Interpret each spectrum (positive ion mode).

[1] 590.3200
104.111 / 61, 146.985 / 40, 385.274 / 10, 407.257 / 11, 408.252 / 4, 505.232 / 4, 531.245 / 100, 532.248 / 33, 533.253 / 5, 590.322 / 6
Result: The ion is C30H50NNaO7P+. Observed at 6.4 min.

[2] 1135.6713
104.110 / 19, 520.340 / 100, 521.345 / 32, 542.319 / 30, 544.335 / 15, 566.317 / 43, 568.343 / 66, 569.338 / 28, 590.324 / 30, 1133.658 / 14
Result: Best ion formula, uncertain: C60H101N2O14P2+. This scan alone may not settle the call. Some main peaks are unassigned, so the spectrum may be mixed. Observed at 6.4 min.

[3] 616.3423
122.063 / 17, 140.077 / 16, 152.073 / 18, 188.093 / 66 C8H14NO4+, 220.041 / 15, 283.021 / 9 C8H12O9P+, 313.274 / 100 C19H37O3+, 314.278 / 18, 514.290 / 10, 532.295 / 12
Result: Likely formula C27H54NO12P ([M+H]+, ion C27H55NO12P+). Class: Glycerophospholipids. Estimated probability 0.72. Observed at 6.4 min.
Structure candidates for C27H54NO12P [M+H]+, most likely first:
  0.15 CCCCCCCCCCCCCCCC(=O)OCC(O)COP(=O)(O)OCCNCC1(O)OCC(O)C(O)C1O
  0.03 CCCCCCCCCCCCCCCC(=O)OC(CO)COP(=O)(O)OCCNCC1(O)OCC(O)C(O)C1O
  0.82 other

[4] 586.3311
122.062 / 9, 140.071 / 15 C7H10NO2+, 146.983 / 11, 158.083 / 51, 176.095 / 19, 220.035 / 15, 294.075 / 9, 313.273 / 100 C19H37O3+, 314.272 / 24 C18H36NO3+, 532.305 / 14 C26H47NO8P+ loss of 3 H2O
Result: Likely formula C26H52NO11P ([M+H]+, ion C26H53NO11P+). Class: Glycerophospholipids. Estimated probability 0.76. Observed at 6.5 min.

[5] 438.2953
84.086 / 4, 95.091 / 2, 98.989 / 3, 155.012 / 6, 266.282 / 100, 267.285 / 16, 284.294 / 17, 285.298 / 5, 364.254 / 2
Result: The ion is C21H45NO6P+. This scan alone may not settle the call. Observed at 6.7 min.

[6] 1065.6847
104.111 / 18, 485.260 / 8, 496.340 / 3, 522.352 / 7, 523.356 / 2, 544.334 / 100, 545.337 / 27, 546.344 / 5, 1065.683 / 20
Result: The ion is C52H104N2NaO14P2+. Some main peaks are unassigned, so the spectrum may be mixed. Observed at 6.8 min.

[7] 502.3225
104.111 / 65, 146.983 / 19 C4H4O4P+, 184.074 / 7, 195.007 / 7, 339.285 / 19 C19H40NaO3+, 441.237 / 7, 443.251 / 100 C21H41NaO6P+ loss of C3H9N, 444.252 / 29, 445.265 / 12, 459.246 / 32
Result: Likely formula C24H50NO6P ([M+Na]+, ion C24H50NNaO6P+). Class: Glycerophospholipids. Estimated probability 0.89. Observed at 6.8 min.

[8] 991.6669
184.076 / 19 C12H10NO+, 468.303 / 13, 480.341 / 44, 496.336 / 45, 497.344 / 30, 510.357 / 24, 511.357 / 9, 522.352 / 100, 523.356 / 29, 544.338 / 24
Result: Best ion formula, uncertain: C48H101N2O14P2+. This ion alone may not settle the call. Estimated probability 0.76. Observed at 6.8 min.

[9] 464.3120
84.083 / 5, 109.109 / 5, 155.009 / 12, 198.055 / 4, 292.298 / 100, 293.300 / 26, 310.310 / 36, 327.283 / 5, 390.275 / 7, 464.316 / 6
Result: The ion is C23H47NO6P+. This scan alone may not settle the call. Observed at 6.8 min.

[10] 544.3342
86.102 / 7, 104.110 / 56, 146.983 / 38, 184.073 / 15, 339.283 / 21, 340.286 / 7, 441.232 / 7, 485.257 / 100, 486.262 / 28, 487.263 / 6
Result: The ion is C26H52NNaO7P+. Some main peaks are unassigned, so the spectrum may be mixed. Observed at 6.8 min.

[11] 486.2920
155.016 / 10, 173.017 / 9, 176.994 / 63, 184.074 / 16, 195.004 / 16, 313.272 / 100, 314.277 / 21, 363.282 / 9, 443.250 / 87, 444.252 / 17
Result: Tentatively the lipid LPE O-18:2 (C23H46NO6P, [M+Na]+). Observed at 6.9 min.

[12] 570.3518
86.103 / 12, 104.111 / 78, 146.984 / 32 C4H4O4P+, 184.073 / 59, 365.300 / 12, 366.307 / 8, 511.282 / 100 C25H45NaO7P+ loss of C3H9N, 512.279 / 27 C24H44NNaO7P+ loss of C4H10, 513.290 / 8, 570.349 / 13 C28H54NNaO7P+ precursor
Result: Tentatively the lipid LPC 20:2 (C28H54NO7P, [M+Na]+). Estimated probability 0.51. Observed at 6.9 min.

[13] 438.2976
112.092 / 19, 116.074 / 43, 130.096 / 16, 140.073 / 18, 158.094 / 43, 175.120 / 50, 266.285 / 100 C18H36N+, 267.285 / 21, 284.295 / 18 C18H38NO+, 380.313 / 35
Result: Best ion formula, uncertain: C21H45NO6P+. This scan alone may not settle the call. Estimated probability 0.81. Observed at 6.9 min.

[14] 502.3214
104.112 / 7, 135.120 / 6, 155.012 / 14, 173.019 / 14, 184.077 / 18, 313.273 / 100 C19H37O3+, 314.275 / 21, 315.286 / 8, 443.252 / 14 C21H41NaO6P+ loss of C3H9N, 459.241 / 7
Result: Likely formula C24H50NO6P ([M+Na]+, ion C24H50NNaO6P+). Class: Glycerophospholipids. This scan alone may not settle the call. Estimated probability 0.75. Observed at 7.0 min.

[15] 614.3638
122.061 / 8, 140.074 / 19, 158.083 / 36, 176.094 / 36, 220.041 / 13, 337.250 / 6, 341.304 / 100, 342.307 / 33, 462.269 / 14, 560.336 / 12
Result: Best ion formula, uncertain: C28H57NO11P+. This ion alone may not settle the call. Observed at 7.0 min.

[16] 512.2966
86.102 / 6, 98.988 / 5, 104.111 / 20, 155.016 / 5, 184.075 / 100, 185.079 / 9, 327.290 / 26 C20H39O3+, 328.295 / 6, 339.295 / 7, 340.278 / 5
Result: Tentatively the lipid LPS 17:0 (C23H46NO9P, [M+H]+). This scan alone may not settle the call. Estimated probability 0.68. Observed at 7.0 min.

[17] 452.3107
93.072 / 8, 109.084 / 7, 130.087 / 13 C6H12NO2+, 137.108 / 8, 155.014 / 7, 169.032 / 11, 172.112 / 7 C12H14N+, 280.300 / 100 C19H38N+, 281.303 / 19, 298.308 / 19
Result: Tentatively the lipid LPE O-17:1 (C22H46NO6P, [M+H]+). Estimated probability 0.80. Observed at 7.0 min.

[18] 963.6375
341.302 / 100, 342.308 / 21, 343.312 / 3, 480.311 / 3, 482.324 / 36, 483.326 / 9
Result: Best ion formula, uncertain: C46H97N2O14P2+. Observed at 7.0 min.

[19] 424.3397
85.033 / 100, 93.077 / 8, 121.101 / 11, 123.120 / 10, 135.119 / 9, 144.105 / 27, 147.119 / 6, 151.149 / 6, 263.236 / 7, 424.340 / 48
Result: The ion is C25H46NO4+. This scan alone may not settle the call. Some main peaks are unassigned, so the spectrum may be mixed. Observed at 7.1 min.

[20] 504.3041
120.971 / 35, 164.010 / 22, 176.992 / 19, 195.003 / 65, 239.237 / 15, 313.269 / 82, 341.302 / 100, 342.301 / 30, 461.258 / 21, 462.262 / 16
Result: The ion is C23H48NNaO7P+. Observed at 7.1 min.

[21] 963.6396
184.077 / 6 C12H10NO+, 198.049 / 4, 341.303 / 100 C21H41O3+, 342.308 / 26, 464.317 / 5, 480.306 / 4, 480.342 / 6, 482.320 / 35, 483.327 / 6, 504.302 / 6
Result: Best ion formula, uncertain: C46H97N2O14P2+. Class: Glycerophospholipids. Estimated probability 0.75. Observed at 7.1 min.

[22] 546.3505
86.101 / 11, 104.110 / 10, 146.984 / 100 C4H4O4P+, 164.994 / 6, 184.074 / 20, 341.302 / 62, 342.308 / 13, 487.277 / 21 C23H45NaO7P+ loss of C3H9N, 488.276 / 9 C22H44NNaO7P+ loss of C4H10, 546.345 / 5
Result: Likely the lipid LPC 18:0 (C26H54NO7P, [M+Na]+). Estimated probability 0.77. Observed at 7.1 min.

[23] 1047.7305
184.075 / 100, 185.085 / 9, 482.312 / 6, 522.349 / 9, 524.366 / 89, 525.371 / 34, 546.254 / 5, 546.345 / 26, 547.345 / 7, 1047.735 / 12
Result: Best ion formula, uncertain: C52H109N2O14P2+. Some main peaks are unassigned, so the spectrum may be mixed. Observed at 7.1 min.

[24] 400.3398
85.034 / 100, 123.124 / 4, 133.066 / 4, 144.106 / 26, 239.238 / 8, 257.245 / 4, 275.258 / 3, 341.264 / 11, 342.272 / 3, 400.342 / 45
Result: The ion is C23H46NO4+. This scan alone may not settle the call. Some main peaks are unassigned, so the spectrum may be mixed. Observed at 7.4 min.

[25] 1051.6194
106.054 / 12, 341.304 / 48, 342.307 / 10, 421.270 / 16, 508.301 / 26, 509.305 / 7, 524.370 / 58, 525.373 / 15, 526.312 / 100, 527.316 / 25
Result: Best ion formula, uncertain: C48H97N2O18P2+. Some main peaks are unassigned, so the spectrum may be mixed. Observed at 7.4 min.

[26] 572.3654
104.111 / 55, 146.986 / 32, 367.314 / 18, 465.231 / 32, 466.235 / 9, 483.244 / 50, 484.247 / 17, 513.293 / 100 C25H47NaO7P+ loss of C3H9N, 514.292 / 47 C24H46NNaO7P+ loss of C4H10, 572.372 / 17 C28H56NNaO7P+ precursor
Result: Tentatively the lipid LPC 20:1 (C28H56NO7P, [M+Na]+). This scan alone may not settle the call. Estimated probability 0.60. Observed at 7.4 min.

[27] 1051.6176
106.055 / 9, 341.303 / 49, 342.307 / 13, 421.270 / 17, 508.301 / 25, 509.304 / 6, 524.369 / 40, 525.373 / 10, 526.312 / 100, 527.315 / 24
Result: The ion is C48H97N2O18P2+. Some main peaks are unassigned, so the spectrum may be mixed. Observed at 7.4 min.

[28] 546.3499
104.111 / 38, 146.984 / 27 C4H4O4P+, 184.075 / 60, 195.004 / 21 C3H9NaO6P+, 207.998 / 39 C3H8NNaO6P+, 341.303 / 94, 443.250 / 23, 461.261 / 90 C21H43NaO7P+ loss of C5H11N, 487.281 / 100 C23H45NaO7P+ loss of C3H9N, 488.280 / 22
Result: Likely the lipid LPC 18:0 (C26H54NO7P, [M+Na]+). Estimated probability 0.75. Observed at 7.4 min.

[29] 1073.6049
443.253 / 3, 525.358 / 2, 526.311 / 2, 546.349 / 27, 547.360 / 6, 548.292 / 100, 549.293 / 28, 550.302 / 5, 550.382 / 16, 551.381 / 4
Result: The ion is C48H96N2NaO18P2+. This ion alone may not settle the call. Some main peaks are unassigned, so the spectrum may be mixed. Observed at 7.4 min.

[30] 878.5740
106.052 / 15, 260.059 / 15 C14H13O3P+•, 341.307 / 100 C21H41O3+, 342.312 / 26, 354.304 / 9, 421.274 / 27, 422.282 / 11, 508.301 / 20 C24H47NO8P+, 526.323 / 34, 527.319 / 13 C28H47O9+
Result: Best ion formula, uncertain: C45H85NO13P+. This scan alone may not settle the call. Estimated probability 0.71. Observed at 7.4 min.

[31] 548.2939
104.112 / 41, 120.970 / 17 C2H2O4P+, 146.984 / 19 C4H4O4P+, 184.075 / 100, 195.000 / 23, 207.998 / 32 C3H8NNaO6P+, 341.301 / 75, 342.305 / 13, 461.258 / 44, 487.280 / 29 C23H45NaO7P+ loss of CH3NO2
Result: Best ion formula, uncertain: C24H48NNaO9P+. Estimated probability 0.58. Observed at 7.5 min.

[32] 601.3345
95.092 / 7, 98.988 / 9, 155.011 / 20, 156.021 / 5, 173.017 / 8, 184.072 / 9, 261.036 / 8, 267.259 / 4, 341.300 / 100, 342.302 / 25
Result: Best ion formula, uncertain: C27H54O12P+. This scan alone may not settle the call. Observed at 7.5 min.

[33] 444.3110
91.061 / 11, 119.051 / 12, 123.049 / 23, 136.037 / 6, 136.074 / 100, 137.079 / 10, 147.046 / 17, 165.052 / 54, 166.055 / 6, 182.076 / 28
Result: The ion is C27H42NO4+. This scan alone may not settle the call. Some main peaks are unassigned, so the spectrum may be mixed. Observed at 7.6 min.

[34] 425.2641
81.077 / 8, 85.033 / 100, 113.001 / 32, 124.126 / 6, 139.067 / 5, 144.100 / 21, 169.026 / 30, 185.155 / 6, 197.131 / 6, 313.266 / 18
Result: Best ion formula, uncertain: C20H42O7P+. This scan alone may not settle the call. Some main peaks are unassigned, so the spectrum may be mixed. Observed at 7.7 min.

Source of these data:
Organism or sample type: Mus musculus
MS platform: maXis 4G
Run details: treatment: taurocholic acid gavage; material: duodenum; extract: methanol-water (7:3)
Study: Bile acids gavage experiment
Keywords: bile acids, mice
Repository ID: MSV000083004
